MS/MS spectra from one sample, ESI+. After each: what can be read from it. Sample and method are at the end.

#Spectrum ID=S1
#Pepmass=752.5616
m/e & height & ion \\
184.0748 & 999 & C5H15NO4P+ \\
361.2776 & 480 & C23H37O3+ \\
752.5574 & 435 & C43H79NO7P+ precursor \\
750.5052 & 177 &  \\
392.2979 & 161 &  \\
613.5537 & 146 &  \\
577.5161 & 137 &  \\
362.2899 & 120 &  \\
749.5742 & 107 &  \\
294.3174 & 90 & C20H40N+ \\
Ion formula probably C43H79NO7P+. Observed at 9.9 min.

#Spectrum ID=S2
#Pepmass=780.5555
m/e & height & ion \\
184.0751 & 999 &  \\
780.5582 & 113 & C42H80NNaO8P+ precursor \\
146.9827 & 79 & C2H5NaO4P+ \\
721.4746 & 44 &  \\
125.0010 & 43 &  \\
185.0780 & 37 &  \\
778.5689 & 34 &  \\
777.5850 & 33 &  \\
597.4865 & 29 &  \\
385.2734 & 26 &  \\
Ion formula probably C42H80NNaO8P+. Observed at 9.3 min.

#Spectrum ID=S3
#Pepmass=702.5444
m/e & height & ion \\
700.4907 & 999 &  \\
184.0754 & 954 &  \\
313.2757 & 915 & C19H37O3+ \\
702.5429 & 819 & C39H77NO7P+ precursor \\
339.2921 & 708 & C21H39O3+ \\
146.9831 & 447 &  \\
561.5275 & 350 & C37H69O3+ \\
390.2761 & 327 & C20H41NO4P+ \\
314.2810 & 323 &  \\
517.4263 & 222 &  \\
Ion formula C39H77NO7P+; adduct and structure open. Likely class: Glycerophospholipids. Observed at 10.0 min.

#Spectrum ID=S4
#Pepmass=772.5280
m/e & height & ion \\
184.0741 & 999 & C5H15NO4P+ \\
629.5495 & 196 &  \\
770.5790 & 123 &  \\
769.5842 & 115 &  \\
772.5339 & 110 & C45H75NO7P+ precursor \\
87.0451 & 105 & C4H7O2+ \\
768.5908 & 95 &  \\
630.5547 & 82 &  \\
388.2577 & 73 &  \\
385.2729 & 68 &  \\
Ion formula probably C45H75NO7P+. Likely class: Glycerophospholipids. Observed at 10.4 min.

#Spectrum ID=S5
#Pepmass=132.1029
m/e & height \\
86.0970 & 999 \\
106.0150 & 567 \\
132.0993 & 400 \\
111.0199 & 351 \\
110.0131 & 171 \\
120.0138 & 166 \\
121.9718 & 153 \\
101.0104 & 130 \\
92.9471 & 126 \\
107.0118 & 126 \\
Ion C6H14NO2+, likely [M+H]+ of C6H13NO2; structure open. Some main peaks are unassigned, so the spectrum may be mixed. Observed at 9.8 min.

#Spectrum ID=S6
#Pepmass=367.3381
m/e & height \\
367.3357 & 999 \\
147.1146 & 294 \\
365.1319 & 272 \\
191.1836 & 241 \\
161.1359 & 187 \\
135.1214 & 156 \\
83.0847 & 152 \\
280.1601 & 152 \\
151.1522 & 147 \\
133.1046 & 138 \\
Ion formula probably C27H43+. A better scan would help confirm this. Some main peaks are unassigned, so the spectrum may be mixed. Observed at 10.3 min.

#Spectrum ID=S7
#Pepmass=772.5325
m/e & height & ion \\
184.0749 & 999 & C5H15NO4P+ \\
629.5568 & 233 & C41H73O4+ \\
385.2791 & 202 &  \\
769.5938 & 166 &  \\
768.5912 & 153 &  \\
185.0764 & 146 &  \\
772.5256 & 127 & C45H75NO7P+ precursor \\
770.5740 & 109 &  \\
631.5127 & 84 & C43H67O3+ \\
593.4508 & 80 &  \\
Ion formula probably C45H75NO7P+. Observed at 10.4 min.

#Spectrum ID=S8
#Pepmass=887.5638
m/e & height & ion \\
627.5364 & 999 & C41H71O4+ \\
628.5403 & 434 &  \\
625.5216 & 257 &  \\
341.3079 & 247 & C21H41O3+ \\
629.5399 & 87 &  \\
626.5272 & 59 &  \\
269.2301 & 46 & C20H29+ \\
184.0714 & 37 &  \\
133.1011 & 33 &  \\
342.3071 & 29 &  \\
Tentatively the lipid PI 38:4 (C47H83O13P, [M+H]+). Observed at 9.6 min.

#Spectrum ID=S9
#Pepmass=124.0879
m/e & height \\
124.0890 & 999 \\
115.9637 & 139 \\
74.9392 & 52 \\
Ion formula probably C6H10N3+. A better scan would help confirm this. Observed at 9.5 min.

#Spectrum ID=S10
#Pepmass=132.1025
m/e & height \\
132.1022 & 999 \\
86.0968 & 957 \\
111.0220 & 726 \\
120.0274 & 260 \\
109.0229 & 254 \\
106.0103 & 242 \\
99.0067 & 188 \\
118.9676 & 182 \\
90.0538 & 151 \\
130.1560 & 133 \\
Ion C6H14NO2+, likely [M+H]+ of C6H13NO2; structure open. Some main peaks are unassigned, so the spectrum may be mixed. Observed at 10.1 min.

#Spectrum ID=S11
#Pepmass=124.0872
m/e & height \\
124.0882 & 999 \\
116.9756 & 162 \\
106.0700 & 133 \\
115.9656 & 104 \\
Ion C6H10N3+, likely [M+H]+ of C6H9N3; structure open. Observed at 9.3 min.

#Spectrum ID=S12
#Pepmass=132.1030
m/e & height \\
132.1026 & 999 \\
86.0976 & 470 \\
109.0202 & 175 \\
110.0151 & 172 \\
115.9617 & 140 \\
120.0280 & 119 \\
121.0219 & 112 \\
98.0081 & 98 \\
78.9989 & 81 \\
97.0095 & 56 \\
Ion formula C6H14NO2+; adduct and structure open. A better scan would help confirm this. Observed at 9.8 min.

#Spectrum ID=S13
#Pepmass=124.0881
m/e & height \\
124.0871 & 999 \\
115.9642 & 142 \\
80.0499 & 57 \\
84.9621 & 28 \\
Ion C6H10N3+, likely [M+H]+ of C6H9N3; structure open. Observed at 9.4 min.

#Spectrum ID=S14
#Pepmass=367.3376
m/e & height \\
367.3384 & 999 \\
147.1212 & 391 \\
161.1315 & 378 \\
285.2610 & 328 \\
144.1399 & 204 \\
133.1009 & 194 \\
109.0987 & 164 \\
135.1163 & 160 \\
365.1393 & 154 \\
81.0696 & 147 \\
Ion formula probably C27H43+. Observed at 10.3 min.

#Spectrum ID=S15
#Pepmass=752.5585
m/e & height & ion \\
184.0751 & 999 & C5H15NO4P+ \\
752.5583 & 255 & C43H79NO7P+ precursor \\
361.2736 & 144 & C23H37O3+ \\
389.3075 & 82 & C25H41O3+ \\
611.5413 & 80 & C41H71O3+ \\
146.9832 & 65 &  \\
484.2914 & 65 &  \\
362.2774 & 61 &  \\
392.2920 & 57 & C20H43NO4P+ \\
121.1016 & 47 & C9H13+ \\
Ion formula C43H79NO7P+; adduct and structure open. A better scan would help confirm this. Observed at 9.3 min.

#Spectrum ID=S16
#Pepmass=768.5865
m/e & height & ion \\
184.0748 & 999 & C5H15NO4P+ \\
768.5937 & 247 & C44H83NO7P+ precursor \\
629.5552 & 166 & C41H73O4+ \\
624.5099 & 84 & C37H71NO4P+ \\
630.5580 & 65 &  \\
185.0767 & 53 &  \\
627.5436 & 51 & C41H71O4+ \\
765.5328 & 46 &  \\
124.9973 & 37 &  \\
623.5081 & 37 &  \\
Ion C44H83NO7P+, likely [M+H]+ of C44H82NO7P; structure open. Observed at 10.3 min.

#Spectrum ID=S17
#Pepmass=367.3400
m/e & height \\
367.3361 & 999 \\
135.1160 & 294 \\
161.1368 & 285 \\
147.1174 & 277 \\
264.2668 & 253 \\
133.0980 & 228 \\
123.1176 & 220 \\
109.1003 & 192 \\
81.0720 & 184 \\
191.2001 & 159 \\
Ion formula probably C27H43+. A better scan would help confirm this. Observed at 10.2 min.

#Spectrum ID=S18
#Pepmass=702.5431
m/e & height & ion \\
702.5435 & 999 & C39H77NO7P+ precursor \\
700.4889 & 814 &  \\
313.2769 & 508 & C19H37O3+ \\
184.0749 & 431 & C5H15NO4P+ \\
339.2896 & 416 & C21H39O3+ \\
561.5273 & 294 & C37H69O3+ \\
390.2784 & 267 & C20H41NO4P+ \\
146.9831 & 199 &  \\
364.2612 & 174 & C18H39NO4P+ \\
495.4417 & 132 & C31H59O4+ \\
Ion formula C39H77NO7P+; adduct and structure open. Likely class: Glycerophospholipids. Observed at 10.0 min.

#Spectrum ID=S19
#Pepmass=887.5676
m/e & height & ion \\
627.5368 & 999 & C41H71O4+ \\
625.5208 & 681 &  \\
628.5415 & 448 &  \\
626.5234 & 355 &  \\
341.3078 & 266 & C21H41O3+ \\
339.2878 & 203 &  \\
698.5244 & 197 &  \\
184.0773 & 127 &  \\
629.5331 & 85 &  \\
203.1847 & 72 &  \\
Tentatively the lipid PI 38:4 (C47H83O13P, [M+H]+). Observed at 10.4 min.

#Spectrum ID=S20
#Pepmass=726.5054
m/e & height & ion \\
726.5065 & 999 & C40H73NO8P+ precursor \\
184.0753 & 746 &  \\
146.9827 & 246 &  \\
543.4376 & 202 &  \\
667.4307 & 172 &  \\
521.4600 & 121 & C33H61O4+ \\
339.2921 & 79 & C21H39O3+ \\
668.4413 & 58 &  \\
723.5509 & 52 &  \\
185.0775 & 44 &  \\
Tentatively the lipid PC 32:4 (C40H72NO8P, [M+H]+). A better scan would help confirm this. Observed at 10.4 min.

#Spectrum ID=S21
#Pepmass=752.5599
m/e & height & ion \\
184.0753 & 999 &  \\
752.5602 & 298 & C43H79NO7P+ precursor \\
361.2749 & 205 & C23H37O3+ \\
613.5670 & 148 &  \\
577.5262 & 134 & C37H69O4+ \\
362.2780 & 110 &  \\
750.5065 & 110 &  \\
392.2925 & 106 & C20H43NO4P+ \\
146.9828 & 92 &  \\
611.5438 & 76 & C41H71O3+ \\
Ion formula probably C43H79NO7P+. Likely class: Glycerophospholipids. A better scan would help confirm this. Observed at 10.0 min.

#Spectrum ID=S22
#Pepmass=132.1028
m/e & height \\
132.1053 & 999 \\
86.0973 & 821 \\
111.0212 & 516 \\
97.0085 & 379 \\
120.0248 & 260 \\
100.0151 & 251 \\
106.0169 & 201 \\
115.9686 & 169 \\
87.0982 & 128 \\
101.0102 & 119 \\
Neutral losses: CH2O2 to 86.0973. Small ions: 86.0973 C5H12N+. No confident formula. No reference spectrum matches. Observed at 9.8 min.

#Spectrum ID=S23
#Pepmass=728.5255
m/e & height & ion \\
184.0754 & 999 &  \\
728.5236 & 317 & C40H75NO8P+ precursor \\
726.5050 & 216 &  \\
146.9843 & 76 & C4H4O4P+ \\
185.0778 & 44 &  \\
543.4370 & 34 &  \\
667.4349 & 31 &  \\
125.0001 & 30 &  \\
86.0961 & 27 &  \\
339.2901 & 24 &  \\
Ion C40H75NO8P+, likely [M+H]+ of C40H74NO8P; structure open. Observed at 10.2 min.

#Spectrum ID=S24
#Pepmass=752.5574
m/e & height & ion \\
184.0755 & 999 &  \\
752.5585 & 389 & C43H79NO7P+ precursor \\
361.2736 & 328 & C23H37O3+ \\
577.5220 & 158 & C37H69O4+ \\
392.2956 & 126 &  \\
578.5288 & 102 &  \\
146.9802 & 99 &  \\
750.5052 & 97 &  \\
613.5483 & 97 &  \\
748.5760 & 94 &  \\
Ion formula probably C43H79NO7P+. Observed at 10.0 min.

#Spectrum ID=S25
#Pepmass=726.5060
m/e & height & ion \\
726.5047 & 999 & C40H73NO8P+ precursor \\
184.0753 & 979 &  \\
146.9844 & 235 & C4H4O4P+ \\
667.4357 & 194 & C37H64O8P+ (C3H9N lost) \\
543.4364 & 188 &  \\
521.4557 & 91 &  \\
668.4268 & 75 & C36H63NO8P+ (C4H10 lost) \\
125.0022 & 60 &  \\
544.4506 & 43 &  \\
522.4639 & 42 & C29H65NO4P+ \\
Tentatively the lipid PC 32:4 (C40H72NO8P, [M+H]+). A better scan would help confirm this. Observed at 10.3 min.

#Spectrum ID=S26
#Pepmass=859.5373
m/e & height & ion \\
599.5047 & 999 & C39H67O4+ \\
313.2724 & 364 &  \\
207.9978 & 327 &  \\
600.5105 & 237 &  \\
184.0753 & 209 &  \\
859.5319 & 161 & C45H80O13P+ precursor \\
856.5810 & 159 &  \\
601.5123 & 138 &  \\
283.9997 & 68 &  \\
651.5264 & 68 &  \\
Ion C45H80O13P+, likely [M+H]+ of C45H79O13P; structure open. Observed at 9.4 min.

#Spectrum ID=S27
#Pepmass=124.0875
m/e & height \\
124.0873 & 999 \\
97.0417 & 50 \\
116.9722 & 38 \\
Ion formula probably C6H10N3+. A better scan would help confirm this. Observed at 9.9 min.

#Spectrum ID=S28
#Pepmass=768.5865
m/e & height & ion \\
184.0752 & 999 &  \\
768.5834 & 391 &  \\
629.5505 & 137 &  \\
765.5322 & 129 &  \\
185.0785 & 94 &  \\
624.5060 & 94 &  \\
385.2744 & 70 &  \\
627.5273 & 70 &  \\
125.0003 & 55 & C2H6O4P+ \\
766.5425 & 49 &  \\
Tentatively the lipid PC O-36:4 (C44H82NO7P, [M+H]+). Observed at 10.4 min.

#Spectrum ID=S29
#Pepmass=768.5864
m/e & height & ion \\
184.0755 & 999 &  \\
768.5953 & 336 & C44H83NO7P+ precursor \\
629.5508 & 135 &  \\
385.2789 & 112 &  \\
624.5005 & 66 & C33H71NO7P+ \\
623.4993 & 65 &  \\
185.0752 & 61 &  \\
631.5173 & 58 & C43H67O3+ \\
627.5346 & 48 &  \\
125.0011 & 47 & C2H6O4P+ \\
Ion formula probably C44H83NO7P+. Observed at 10.4 min.

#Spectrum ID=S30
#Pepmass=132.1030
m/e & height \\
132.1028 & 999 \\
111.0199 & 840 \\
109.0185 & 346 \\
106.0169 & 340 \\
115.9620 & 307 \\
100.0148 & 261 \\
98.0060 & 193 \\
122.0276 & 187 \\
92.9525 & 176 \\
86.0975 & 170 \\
Ion formula probably C6H14NO2+. Some main peaks are unassigned, so the spectrum may be mixed. Observed at 10.0 min.

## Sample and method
Species: Mus musculus
Instrument: maXis
Study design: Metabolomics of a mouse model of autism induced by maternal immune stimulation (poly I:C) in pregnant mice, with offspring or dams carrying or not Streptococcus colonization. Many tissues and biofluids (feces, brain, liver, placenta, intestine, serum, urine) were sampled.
Material: fetal brain
Treatment: poly I:C, no Streptococcus
Dataset: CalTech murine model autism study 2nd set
